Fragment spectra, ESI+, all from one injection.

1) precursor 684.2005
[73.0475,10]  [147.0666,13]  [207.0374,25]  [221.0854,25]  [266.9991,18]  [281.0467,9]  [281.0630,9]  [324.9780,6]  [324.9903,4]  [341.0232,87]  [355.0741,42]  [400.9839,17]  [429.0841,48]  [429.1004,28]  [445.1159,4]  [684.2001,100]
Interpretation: Reads as siloxane background ion. tR 36.6 min.

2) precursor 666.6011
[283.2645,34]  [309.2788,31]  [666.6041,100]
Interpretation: Ion formula probably C41H80NO5+. This scan alone may not settle the call. tR 35.7 min.
Assigned peaks: 283.2645 = C18H35O2+; 309.2788 = C20H37O2+; 666.6041 = C41H80NO5+ precursor

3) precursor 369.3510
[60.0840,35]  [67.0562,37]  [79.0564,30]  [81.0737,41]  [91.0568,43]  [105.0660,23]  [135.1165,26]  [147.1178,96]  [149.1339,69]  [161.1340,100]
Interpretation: Ion formula probably C27H45+. This scan alone may not settle the call. tR 36.1 min.
Assigned peaks: 135.1165 = C10H15+; 147.1178 = C11H15+; 149.1339 = C11H17+; 161.1340 = C12H17+

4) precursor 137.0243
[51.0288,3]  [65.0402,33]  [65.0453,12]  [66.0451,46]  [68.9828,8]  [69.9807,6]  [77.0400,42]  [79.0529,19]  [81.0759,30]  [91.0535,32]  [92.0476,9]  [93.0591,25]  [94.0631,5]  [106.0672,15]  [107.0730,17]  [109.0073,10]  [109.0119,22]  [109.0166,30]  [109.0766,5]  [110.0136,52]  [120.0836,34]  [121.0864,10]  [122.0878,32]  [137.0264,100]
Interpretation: Ion formula probably C7H6NS+. The selected precursor is its M+1 isotope peak. tR 36.6 min.

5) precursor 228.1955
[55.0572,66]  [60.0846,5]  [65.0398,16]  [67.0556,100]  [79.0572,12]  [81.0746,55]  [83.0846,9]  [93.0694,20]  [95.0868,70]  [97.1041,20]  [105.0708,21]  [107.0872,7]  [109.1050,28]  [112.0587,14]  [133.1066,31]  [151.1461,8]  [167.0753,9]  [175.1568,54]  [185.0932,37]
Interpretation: C13H26NO2+; most likely C13H25NO2 as [M+H]+. No structure assigned. This scan alone may not settle the call. tR 34.9 min.
Assigned peaks: 65.0398 = C5H5+ (C8H21NO2 lost); 67.0556 = C5H7+ (C8H19NO2 lost); 83.0846 = C6H11+ (C7H15NO2 lost); 93.0694 = C7H9+ (C6H17NO2 lost); 95.0868 = C7H11+ (C6H15NO2 lost); 105.0708 = C8H9+ (C5H17NO2 lost)

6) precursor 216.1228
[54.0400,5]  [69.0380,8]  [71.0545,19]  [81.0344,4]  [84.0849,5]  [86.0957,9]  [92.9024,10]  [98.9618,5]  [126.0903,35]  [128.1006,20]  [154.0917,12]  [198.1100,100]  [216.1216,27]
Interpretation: Ion formula probably C10H18NO4+. This scan alone may not settle the call. tR 36.6 min.

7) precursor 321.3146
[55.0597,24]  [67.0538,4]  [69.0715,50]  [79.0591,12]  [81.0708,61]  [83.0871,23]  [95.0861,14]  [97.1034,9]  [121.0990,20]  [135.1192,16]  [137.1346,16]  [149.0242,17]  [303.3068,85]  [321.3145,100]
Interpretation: The ion is C22H41O+. This ion alone may not settle the call. tR 36.4 min.

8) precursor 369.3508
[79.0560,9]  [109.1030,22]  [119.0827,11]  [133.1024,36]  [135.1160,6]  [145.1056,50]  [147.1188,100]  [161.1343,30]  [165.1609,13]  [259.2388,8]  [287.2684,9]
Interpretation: Ion formula probably C27H45+. This scan alone may not settle the call. tR 36.0 min.

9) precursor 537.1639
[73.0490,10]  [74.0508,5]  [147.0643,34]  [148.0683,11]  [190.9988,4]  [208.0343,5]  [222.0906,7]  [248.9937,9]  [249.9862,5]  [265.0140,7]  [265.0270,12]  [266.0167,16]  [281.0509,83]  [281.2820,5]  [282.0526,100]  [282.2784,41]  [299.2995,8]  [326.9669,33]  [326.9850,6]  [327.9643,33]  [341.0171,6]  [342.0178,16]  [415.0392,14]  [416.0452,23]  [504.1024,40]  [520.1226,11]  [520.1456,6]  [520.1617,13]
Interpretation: Reads as siloxane background ion. This scan alone may not settle the call. tR 36.1 min.

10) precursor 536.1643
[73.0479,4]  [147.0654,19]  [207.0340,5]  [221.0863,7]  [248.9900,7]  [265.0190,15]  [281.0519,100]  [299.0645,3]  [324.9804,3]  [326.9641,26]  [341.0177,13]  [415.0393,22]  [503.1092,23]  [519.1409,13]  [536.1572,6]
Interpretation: Reads as siloxane background ion. tR 36.2 min.

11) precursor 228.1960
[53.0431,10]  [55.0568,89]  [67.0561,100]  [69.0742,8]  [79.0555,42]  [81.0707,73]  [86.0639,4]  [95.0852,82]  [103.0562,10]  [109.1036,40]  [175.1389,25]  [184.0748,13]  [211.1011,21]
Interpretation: The ion is C13H26NO2+. This scan alone may not settle the call. Much of the strong signal is not assigned to this ion. tR 34.7 min.

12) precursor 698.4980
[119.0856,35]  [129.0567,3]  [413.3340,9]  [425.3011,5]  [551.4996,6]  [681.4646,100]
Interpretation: Ion formula probably C42H68NO7+. tR 34.7 min.

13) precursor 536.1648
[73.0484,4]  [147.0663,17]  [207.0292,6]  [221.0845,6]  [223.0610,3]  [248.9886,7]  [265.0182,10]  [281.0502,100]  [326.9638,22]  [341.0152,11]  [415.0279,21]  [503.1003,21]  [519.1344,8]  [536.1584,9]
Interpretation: Reads as siloxane background ion. tR 36.1 min.

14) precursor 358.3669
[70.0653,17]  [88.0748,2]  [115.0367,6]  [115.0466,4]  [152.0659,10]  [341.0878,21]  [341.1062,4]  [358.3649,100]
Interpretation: Low-mass fragments fit 88.0748 C4H10NO+, 70.0653 C4H8N+. Possible markers: 70.0653 (proline immonium). tR 35.7 min.

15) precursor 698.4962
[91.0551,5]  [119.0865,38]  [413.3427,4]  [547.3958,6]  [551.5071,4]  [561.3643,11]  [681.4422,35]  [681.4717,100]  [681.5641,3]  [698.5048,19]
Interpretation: Ion formula probably C42H68NO7+. tR 34.8 min.
Structure candidates for C42H64O7 [M+NH4]+, most likely first: CCCCCCCCCCCCCCCCCC(=O)OCC(O)C1OC(c2ccc(C)c(C)c2)OC2COC(c3ccc(C)c(C)c3)OC21 (13%); not listed (87%)
Assigned peaks: 91.0551 = C7H7+; 119.0865 = C9H11+; 413.3427 = C28H45O2+; 561.3643 = C32H51NO7+•; 681.4717 = C42H65O7+ (NH3 lost); 698.5048 = C42H68NO7+ precursor

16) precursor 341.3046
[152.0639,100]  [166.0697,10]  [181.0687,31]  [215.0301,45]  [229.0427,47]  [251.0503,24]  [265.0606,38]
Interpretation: Ion formula probably C21H41O3+. tR 35.1 min.

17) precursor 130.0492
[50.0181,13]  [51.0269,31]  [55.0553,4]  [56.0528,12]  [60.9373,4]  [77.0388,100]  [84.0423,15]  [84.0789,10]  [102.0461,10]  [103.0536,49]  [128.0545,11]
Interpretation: The ion is C5H8NO3+. Much of the strong signal is not assigned to this ion. tR 36.6 min.

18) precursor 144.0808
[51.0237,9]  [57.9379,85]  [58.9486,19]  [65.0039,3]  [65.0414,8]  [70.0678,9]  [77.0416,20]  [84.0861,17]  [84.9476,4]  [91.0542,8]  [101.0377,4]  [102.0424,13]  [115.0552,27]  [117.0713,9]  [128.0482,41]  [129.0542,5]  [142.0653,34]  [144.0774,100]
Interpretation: Mass differences fit HCN to 117.0713. Low-mass fragments fit 142.0653 C10H8N+, 115.0552 C9H7+, 91.0542 C7H7+, 51.0237 C4H3+. tR 36.7 min.

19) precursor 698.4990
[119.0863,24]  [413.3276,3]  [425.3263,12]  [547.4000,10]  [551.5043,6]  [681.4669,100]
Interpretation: Ion formula probably C42H68NO7+. tR 34.7 min.

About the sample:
Source given for the study: vinegar
Mass spectrometer: Agilent 5977B,  TripleTOF5600
Material: commercial vinegar
Project: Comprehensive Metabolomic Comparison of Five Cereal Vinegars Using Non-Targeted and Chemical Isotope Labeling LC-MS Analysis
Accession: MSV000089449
